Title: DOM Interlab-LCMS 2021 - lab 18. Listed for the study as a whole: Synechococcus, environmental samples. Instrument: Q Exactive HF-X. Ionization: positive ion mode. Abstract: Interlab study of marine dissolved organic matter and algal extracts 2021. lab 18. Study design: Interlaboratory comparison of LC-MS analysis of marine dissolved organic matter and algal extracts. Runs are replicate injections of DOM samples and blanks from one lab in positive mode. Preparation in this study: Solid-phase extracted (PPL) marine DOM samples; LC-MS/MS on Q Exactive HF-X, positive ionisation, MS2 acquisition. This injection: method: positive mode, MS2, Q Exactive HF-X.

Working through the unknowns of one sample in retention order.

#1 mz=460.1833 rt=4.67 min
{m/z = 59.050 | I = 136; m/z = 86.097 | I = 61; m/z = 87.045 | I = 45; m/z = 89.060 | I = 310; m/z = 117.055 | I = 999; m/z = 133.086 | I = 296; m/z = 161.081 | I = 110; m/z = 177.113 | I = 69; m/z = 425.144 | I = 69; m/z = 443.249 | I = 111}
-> Formula candidates: C20H30NO11+, score 0.85. If C20H30NO11+: assigned ions: 425.144 C20H25O10+, 177.113 C8H17O4+, 161.081 C7H13O4+, 133.086 C6H13O3+, 117.055 C5H9O3+, 89.060 C4H9O2+, 87.045 C4H7O2+, 59.050 C3H7O+. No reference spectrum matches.

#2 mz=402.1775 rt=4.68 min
{m/z = 175.076 | I = 494 | id = C11H11O2+; m/z = 217.086 | I = 489 | id = C13H13O3+; m/z = 231.102 | I = 459; m/z = 251.107 | I = 526 | id = C17H15O2+; m/z = 261.112 | I = 474 | id = C15H17O4+; m/z = 303.122 | I = 499; m/z = 321.133 | I = 653 | id = C17H21O6+ loss of CH7NO3; m/z = 349.127 | I = 544; m/z = 357.130 | I = 537; m/z = 367.138 | I = 999 | id = C18H23O8+ loss of H2O + NH3}
-> Ion formula probably C18H28NO9+.

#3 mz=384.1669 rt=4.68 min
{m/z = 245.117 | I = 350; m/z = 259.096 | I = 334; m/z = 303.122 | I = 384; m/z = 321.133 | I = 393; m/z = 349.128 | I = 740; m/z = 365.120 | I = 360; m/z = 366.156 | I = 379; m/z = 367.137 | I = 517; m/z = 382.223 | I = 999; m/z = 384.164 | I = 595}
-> Mass differences fit H2O to 366.156. No formula scored well. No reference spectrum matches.

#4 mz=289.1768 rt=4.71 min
{m/z = 84.045 | I = 207 | id = C4H6NO+; m/z = 86.097 | I = 265 | id = C5H12N+; m/z = 98.060 | I = 314 | id = C5H8NO+; m/z = 146.118 | I = 322 | id = C7H16NO2+; m/z = 197.128 | I = 276 | id = C10H17N2O2+ loss of C3H8O3; m/z = 201.091 | I = 214; m/z = 211.144 | I = 386 | id = C11H19N2O2+ loss of C2H6O3; m/z = 243.101 | I = 208; m/z = 245.117 | I = 212; m/z = 271.165 | I = 999 | id = C13H23N2O4+ loss of H2O}
-> C13H25N2O5+; most likely C13H24N2O5 as [M+H]+. No structure assigned. A better scan would help confirm this.

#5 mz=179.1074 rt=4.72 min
{m/z = 95.050 | I = 242 | id = C6H7O+ loss of C5H8O; m/z = 107.086 | I = 181 | id = C8H11+ loss of C3H4O2; m/z = 109.065 | I = 182 | id = C7H9O+ loss of C4H6O; m/z = 119.086 | I = 304 | id = C9H11+ loss of C2H4O2; m/z = 131.086 | I = 203 | id = C10H11+ loss of CH4O2; m/z = 133.101 | I = 368 | id = C10H13+ loss of CH2O2; m/z = 159.081 | I = 321; m/z = 161.096 | I = 354 | id = C11H13O+ loss of H2O; m/z = 177.091 | I = 960; m/z = 179.107 | I = 999 | id = C11H15O2+ (precursor)}
-> The ion is C11H15O2+.

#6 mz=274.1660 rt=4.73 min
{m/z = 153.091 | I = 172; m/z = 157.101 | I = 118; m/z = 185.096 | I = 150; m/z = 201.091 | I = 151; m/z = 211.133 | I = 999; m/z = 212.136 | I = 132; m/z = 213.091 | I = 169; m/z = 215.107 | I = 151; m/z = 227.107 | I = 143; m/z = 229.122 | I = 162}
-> Ion formula probably C13H24NO5+.

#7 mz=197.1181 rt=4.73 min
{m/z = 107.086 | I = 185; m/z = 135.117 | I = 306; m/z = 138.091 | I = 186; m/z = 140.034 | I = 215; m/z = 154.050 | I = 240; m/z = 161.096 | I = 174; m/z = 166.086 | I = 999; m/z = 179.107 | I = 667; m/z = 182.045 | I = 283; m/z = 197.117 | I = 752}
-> The ion is C11H17O3+.

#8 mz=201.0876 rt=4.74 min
{m/z = 95.050 | I = 88 | id = C6H7O+; m/z = 109.065 | I = 85 | id = C7H9O+ loss of CH4N2O3; m/z = 111.044 | I = 999 | id = C6H7O2+ loss of C2H6N2O2; m/z = 143.070 | I = 410 | id = C7H11O3+ loss of CH2N2O; m/z = 157.101 | I = 116; m/z = 159.081 | I = 84; m/z = 171.065 | I = 137; m/z = 175.076 | I = 86; m/z = 188.001 | I = 87; m/z = 201.091 | I = 106}
-> Ion formula probably C8H13N2O4+.

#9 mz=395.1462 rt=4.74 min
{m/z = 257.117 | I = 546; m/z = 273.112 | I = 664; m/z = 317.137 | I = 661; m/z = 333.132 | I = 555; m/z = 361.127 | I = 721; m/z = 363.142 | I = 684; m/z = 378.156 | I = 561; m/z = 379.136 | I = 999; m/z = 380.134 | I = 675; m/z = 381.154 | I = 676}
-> Reads as metal adduct ion.

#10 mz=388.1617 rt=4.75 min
{m/z = 86.097 | I = 959; m/z = 187.076 | I = 449 | id = C12H11O2+; m/z = 211.112 | I = 432 | id = C15H15O+; m/z = 227.107 | I = 524 | id = C15H15O2+; m/z = 239.107 | I = 460 | id = C16H15O2+; m/z = 307.117 | I = 487 | id = C16H19O6+ loss of CH7NO3; m/z = 325.125 | I = 485; m/z = 335.112 | I = 506 | id = C17H19O7+ loss of 2 H2O + NH3; m/z = 353.122 | I = 733 | id = C17H21O8+ loss of H2O + NH3; m/z = 386.233 | I = 999}
-> Ion formula probably C17H26NO9+.

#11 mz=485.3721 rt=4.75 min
{m/z = 114.092 | I = 183 | id = C6H12NO+; m/z = 209.165 | I = 77 | id = C12H21N2O+; m/z = 227.176 | I = 80 | id = C12H23N2O2+; m/z = 242.175 | I = 170 | id = C13H24NO3+; m/z = 259.202 | I = 127 | id = C13H27N2O3+; m/z = 355.259 | I = 100 | id = C19H35N2O4+; m/z = 372.286 | I = 187 | id = C19H38N3O4+; m/z = 449.145 | I = 61; m/z = 451.160 | I = 58; m/z = 485.370 | I = 999 | id = C25H49N4O5+ (precursor)}
-> Ion formula probably C25H49N4O5+.

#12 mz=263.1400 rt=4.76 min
{m/z = 152.071 | I = 85 | id = C8H10NO2+; m/z = 173.096 | I = 43 | id = C12H13O+ loss of C2H6N2O2; m/z = 189.091 | I = 40 | id = C12H13O2+ loss of C2H6N2O; m/z = 203.070 | I = 46 | id = C12H11O3+ loss of C2H8N2; m/z = 203.107 | I = 59 | id = C13H15O2+ loss of CH4N2O; m/z = 217.086 | I = 47 | id = C13H13O3+ loss of CH6N2; m/z = 217.122 | I = 49; m/z = 219.102 | I = 44 | id = C13H15O3+ loss of CH4N2; m/z = 261.112 | I = 55; m/z = 263.139 | I = 999 | id = C14H19N2O3+ (precursor)}
-> Ion formula probably C14H19N2O3+. This spectrum alone may not be enough to confirm it.

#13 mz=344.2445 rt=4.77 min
{m/z = 101.024 | I = 72 | id = C4H5O3+; m/z = 120.081 | I = 109 | id = C8H10N+; m/z = 145.050 | I = 80 | id = C6H9O4+; m/z = 196.097 | I = 74; m/z = 204.123 | I = 153 | id = C9H18NO4+; m/z = 244.154 | I = 659 | id = C12H22NO4+; m/z = 245.158 | I = 77; m/z = 299.128 | I = 89; m/z = 309.132 | I = 78; m/z = 344.243 | I = 999 | id = C18H34NO5+ (precursor)}
-> Ion formula probably C18H34NO5+.

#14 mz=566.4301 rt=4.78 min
{m/z = 114.092 | I = 331 | id = C6H12NO+; m/z = 209.165 | I = 328 | id = C12H21N2O+; m/z = 226.192 | I = 119 | id = C12H24N3O+; m/z = 228.160 | I = 175 | id = C12H22NO3+; m/z = 322.249 | I = 312 | id = C18H32N3O2+; m/z = 339.276 | I = 88 | id = C18H35N4O2+; m/z = 435.333 | I = 240 | id = C24H43N4O3+; m/z = 548.417 | I = 348 | id = C30H54N5O4+ loss of H2O; m/z = 549.421 | I = 124; m/z = 566.428 | I = 999 | id = C30H56N5O5+ (precursor)}
-> Tentatively O=C1CCCCCNC(=O)CCCCCNC(=O)CCCCCNC(=O)CCCCCNC(=O)CCCCCN1 (C30H55N5O5, [M+H]+).
Possible structures for C30H55N5O5 [M+H]+ (probability): O=C1CCCCCNC(=O)CCCCCNC(=O)CCCCCNC(=O)CCCCCNC(=O)CCCCCN1 57%; something else 43%

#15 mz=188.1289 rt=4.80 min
{m/z = 83.086 | I = 368 | id = C6H11+; m/z = 111.081 | I = 358 | id = C7H11O+ loss of C2H7NO2; m/z = 128.107 | I = 185 | id = C7H14NO+ loss of C2H4O2; m/z = 138.091 | I = 170 | id = C8H12NO+ loss of CH6O2; m/z = 139.075 | I = 641 | id = C8H11O2+ loss of CH7NO; m/z = 156.102 | I = 999 | id = C8H14NO2+ loss of CH4O; m/z = 157.086 | I = 121 | id = C8H13O3+ loss of CH5N; m/z = 159.080 | I = 135; m/z = 161.096 | I = 107; m/z = 174.113 | I = 136 | id = C8H16NO3+ loss of CH2}
-> C9H18NO3+; most likely C9H17NO3 as [M+H]+. No structure assigned.
Possible structures for C9H17NO3 [M+H]+ (probability): methyl 8-amino-8-oxooctanoate, COC(=O)CCCCCCC(N)=O 35%; 9-amino-9-oxononanoic acid, NC(=O)CCCCCCCC(=O)O 4%; something else 61%

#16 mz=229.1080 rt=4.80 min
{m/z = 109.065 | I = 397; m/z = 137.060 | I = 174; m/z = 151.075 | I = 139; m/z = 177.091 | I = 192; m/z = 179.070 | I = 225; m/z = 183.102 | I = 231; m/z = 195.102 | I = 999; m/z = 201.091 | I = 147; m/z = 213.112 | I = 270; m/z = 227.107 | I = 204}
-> C11H17O5+; most likely C11H16O5 as [M+H]+. No structure assigned.

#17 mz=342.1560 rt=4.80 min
{m/z = 88.040 | I = 537 | id = C3H6NO2+; m/z = 95.086 | I = 226 | id = C7H11+; m/z = 102.055 | I = 133 | id = C4H8NO2+; m/z = 161.096 | I = 129 | id = C11H13O+; m/z = 175.112 | I = 126 | id = C12H15O+; m/z = 196.097 | I = 129 | id = C10H14NO3+; m/z = 203.107 | I = 142 | id = C13H15O2+; m/z = 280.154 | I = 427 | id = C15H22NO4+ loss of CH2O3; m/z = 281.158 | I = 257; m/z = 340.175 | I = 999}
-> Ion formula probably C16H24NO7+.

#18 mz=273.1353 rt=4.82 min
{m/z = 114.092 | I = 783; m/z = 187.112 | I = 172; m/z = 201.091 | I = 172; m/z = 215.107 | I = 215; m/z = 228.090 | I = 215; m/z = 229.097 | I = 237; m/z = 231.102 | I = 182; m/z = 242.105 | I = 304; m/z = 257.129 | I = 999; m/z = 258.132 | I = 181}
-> No formula scored well. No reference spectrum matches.

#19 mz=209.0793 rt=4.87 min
{m/z = 59.050 | I = 228 | id = C3H7O+; m/z = 73.065 | I = 468 | id = C4H9O+; m/z = 121.101 | I = 108; m/z = 135.081 | I = 133 | id = C9H11O+ loss of H3NaO3; m/z = 149.060 | I = 145 | id = C9H9O2+ loss of H5NaO2; m/z = 149.096 | I = 185; m/z = 151.075 | I = 119 | id = C9H11O2+ loss of H3NaO2; m/z = 163.075 | I = 110; m/z = 207.101 | I = 169; m/z = 209.079 | I = 999 | id = C9H14NaO4+ (precursor)}
-> Ion formula probably C9H14NaO4+.

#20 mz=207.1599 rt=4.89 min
{m/z = 59.050 | I = 232 | id = C3H7O+; m/z = 73.065 | I = 999 | id = C4H9O+; m/z = 119.086 | I = 64 | id = C9H11+ loss of CH12O4; m/z = 135.080 | I = 62; m/z = 137.060 | I = 70; m/z = 138.063 | I = 150; m/z = 145.101 | I = 56; m/z = 147.080 | I = 105; m/z = 161.096 | I = 91; m/z = 205.122 | I = 76}
-> C10H23O4+; most likely C10H22O4 as [M+H]+. No structure assigned.
Possible structures for C10H22O4 [M+H]+ (probability): COCC(C)OCC(C)OCC(C)O 13%; something else 87%

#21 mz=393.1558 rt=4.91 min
{m/z = 201.091 | I = 272 | id = C13H13O2+; m/z = 215.107 | I = 318 | id = C14H15O2+; m/z = 227.107 | I = 259 | id = C15H15O2+; m/z = 243.101 | I = 318 | id = C15H15O3+; m/z = 375.144 | I = 497 | id = C20H23O7+ loss of H2O; m/z = 376.140 | I = 280; m/z = 377.157 | I = 268; m/z = 391.190 | I = 404; m/z = 391.229 | I = 582; m/z = 393.156 | I = 999 | id = C20H25O8+ (precursor)}
-> Ion formula probably C20H25O8+.

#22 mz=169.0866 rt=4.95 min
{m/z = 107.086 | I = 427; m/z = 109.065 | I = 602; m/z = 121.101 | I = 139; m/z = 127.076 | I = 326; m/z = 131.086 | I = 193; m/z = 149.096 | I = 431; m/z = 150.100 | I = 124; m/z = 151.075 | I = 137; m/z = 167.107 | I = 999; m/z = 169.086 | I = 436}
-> C9H13O3+; most likely C9H12O3 as [M+H]+. No structure assigned.

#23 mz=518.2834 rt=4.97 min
{m/z = 59.050 | I = 168 | id = C3H7O+; m/z = 83.050 | I = 78 | id = C5H7O+; m/z = 86.097 | I = 89; m/z = 99.045 | I = 80 | id = C5H7O2+; m/z = 103.039 | I = 521 | id = C4H7O3+; m/z = 117.055 | I = 999 | id = C5H9O3+; m/z = 137.060 | I = 69 | id = C8H9O2+; m/z = 147.065 | I = 69 | id = C6H11O4+; m/z = 161.081 | I = 136 | id = C7H13O4+; m/z = 175.076 | I = 67 | id = C11H11O2+}
-> Tentatively COC(=O)COCCOCCOCCOCCOCCOCCOCCOCCOCC(=O)O (C21H40O13, [M+NH4]+). Class: Carboxylic acids and derivatives. A better scan would help confirm this.
Possible structures for C21H40O13 [M+NH4]+ (probability): COC(=O)COCCOCCOCCOCCOCCOCCOCCOCCOCC(=O)O 54%; something else 46%

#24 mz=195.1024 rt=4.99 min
{m/z = 107.086 | I = 126 | id = C8H11+ loss of C3H4O3; m/z = 135.081 | I = 229 | id = C9H11O+ loss of C2H4O2; m/z = 149.096 | I = 189 | id = C10H13O+ loss of CH2O2; m/z = 153.091 | I = 126 | id = C9H13O2+ loss of C2H2O; m/z = 167.107 | I = 160 | id = C10H15O2+ loss of CO; m/z = 177.091 | I = 130 | id = C11H13O2+ loss of H2O; m/z = 178.050 | I = 242; m/z = 193.086 | I = 140; m/z = 193.159 | I = 172; m/z = 195.102 | I = 999 | id = C11H15O3+ (precursor)}
-> C11H15O3+; most likely C11H14O3 as [M+H]+. No structure assigned.

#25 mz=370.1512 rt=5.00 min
{m/z = 189.091 | I = 742 | id = C12H13O2+; m/z = 231.102 | I = 798 | id = C14H15O3+; m/z = 291.122 | I = 764; m/z = 335.112 | I = 800 | id = C17H19O7+ loss of H2O + NH3; m/z = 335.148 | I = 999; m/z = 351.142 | I = 969; m/z = 353.121 | I = 820; m/z = 353.158 | I = 715; m/z = 368.222 | I = 973; m/z = 370.149 | I = 712 | id = C17H24NO8+ (precursor)}
-> Ion formula probably C17H24NO8+.

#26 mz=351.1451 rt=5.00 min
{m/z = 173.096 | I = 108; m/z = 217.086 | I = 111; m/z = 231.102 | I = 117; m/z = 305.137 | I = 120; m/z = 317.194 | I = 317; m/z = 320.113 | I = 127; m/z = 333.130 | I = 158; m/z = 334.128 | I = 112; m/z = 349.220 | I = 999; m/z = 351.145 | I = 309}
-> Ion formula probably C18H23O7+.

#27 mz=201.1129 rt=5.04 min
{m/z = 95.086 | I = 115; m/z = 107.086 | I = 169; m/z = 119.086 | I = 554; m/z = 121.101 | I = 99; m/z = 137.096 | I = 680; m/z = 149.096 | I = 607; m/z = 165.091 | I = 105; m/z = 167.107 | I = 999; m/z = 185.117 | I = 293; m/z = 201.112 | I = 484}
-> The ion is C10H17O4+.

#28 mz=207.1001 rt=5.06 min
{m/z = 73.065 | I = 999 | id = C4H9O+; m/z = 119.086 | I = 101 | id = C9H11+ loss of CH5NaO3; m/z = 145.101 | I = 99; m/z = 147.081 | I = 146 | id = C10H11O+ loss of H5NaO2; m/z = 148.076 | I = 110; m/z = 161.096 | I = 105; m/z = 189.091 | I = 77; m/z = 205.086 | I = 142; m/z = 205.123 | I = 129; m/z = 207.101 | I = 728 | id = C10H16NaO3+ (precursor)}
-> C10H16NaO3+; most likely C10H16O3 as [M+Na]+. No structure assigned. Another ion of the same compound would help confirm this.

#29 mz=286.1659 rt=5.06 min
{m/z = 123.081 | I = 229 | id = C8H11O+; m/z = 165.091 | I = 999 | id = C10H13O2+; m/z = 213.091 | I = 296; m/z = 225.091 | I = 268; m/z = 225.127 | I = 227; m/z = 227.107 | I = 351; m/z = 239.107 | I = 247; m/z = 241.122 | I = 342; m/z = 251.128 | I = 288 | id = C14H19O4+ loss of H2O + NH3; m/z = 269.138 | I = 475 | id = C14H21O5+ loss of NH3}
-> Ion formula probably C14H24NO5+.

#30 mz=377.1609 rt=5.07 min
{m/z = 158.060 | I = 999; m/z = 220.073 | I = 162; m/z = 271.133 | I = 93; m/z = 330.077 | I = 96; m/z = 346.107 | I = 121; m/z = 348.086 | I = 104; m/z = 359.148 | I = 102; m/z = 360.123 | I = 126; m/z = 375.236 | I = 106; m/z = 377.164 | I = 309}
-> Ion formula probably C20H25O7+.

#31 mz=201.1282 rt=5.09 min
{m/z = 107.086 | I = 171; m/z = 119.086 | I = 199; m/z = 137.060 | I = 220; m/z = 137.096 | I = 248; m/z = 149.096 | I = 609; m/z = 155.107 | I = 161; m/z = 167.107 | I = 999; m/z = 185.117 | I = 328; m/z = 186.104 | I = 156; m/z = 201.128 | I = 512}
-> Ion formula probably C14H17O+. This spectrum alone may not be enough to confirm it.

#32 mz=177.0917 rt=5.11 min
{m/z = 105.070 | I = 132 | id = C8H9+ loss of C3H4O2; m/z = 107.086 | I = 145 | id = C8H11+ loss of C3H2O2; m/z = 119.086 | I = 145 | id = C9H11+ loss of C2H2O2; m/z = 131.086 | I = 233 | id = C10H11+ loss of CH2O2; m/z = 133.101 | I = 213 | id = C10H13+ loss of CO2; m/z = 149.023 | I = 182; m/z = 149.096 | I = 232 | id = C10H13O+ loss of CO; m/z = 175.076 | I = 298; m/z = 175.112 | I = 326; m/z = 177.091 | I = 999 | id = C11H13O2+ (precursor)}
-> The ion is C11H13O2+.

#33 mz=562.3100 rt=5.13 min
{m/z = 59.050 | I = 170 | id = C3H7O+; m/z = 87.045 | I = 71 | id = C4H7O2+; m/z = 89.060 | I = 65 | id = C4H9O2+; m/z = 95.050 | I = 53 | id = C6H7O+; m/z = 103.039 | I = 558 | id = C4H7O3+; m/z = 117.055 | I = 999 | id = C5H9O3+; m/z = 147.065 | I = 63 | id = C6H11O4+; m/z = 151.075 | I = 57 | id = C9H11O2+; m/z = 161.081 | I = 108 | id = C7H13O4+; m/z = 562.309 | I = 47 | id = C23H48NO14+ (precursor)}
-> Tentatively COC(=O)COCCOCCOCCOCCOCCOCCOCCOCCOCCOCC(=O)O (C23H44O14, [M+NH4]+).
Possible structures for C23H44O14 [M+NH4]+ (probability): COC(=O)COCCOCCOCCOCCOCCOCCOCCOCCOCCOCC(=O)O 58%; something else 42%

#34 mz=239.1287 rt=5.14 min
{m/z = 69.071 | I = 636 | id = C5H9+; m/z = 104.071 | I = 678; m/z = 111.044 | I = 355 | id = C6H7O2+; m/z = 172.133 | I = 460; m/z = 177.091 | I = 255 | id = C11H13O2+ loss of C2H6O2; m/z = 193.123 | I = 319 | id = C12H17O2+ loss of CH2O2; m/z = 208.061 | I = 999; m/z = 221.117 | I = 399 | id = C13H17O3+ loss of H2O; m/z = 237.111 | I = 430; m/z = 239.128 | I = 477 | id = C13H19O4+ (precursor)}
-> C13H19O4+; most likely C13H18O4 as [M+H]+. No structure assigned.
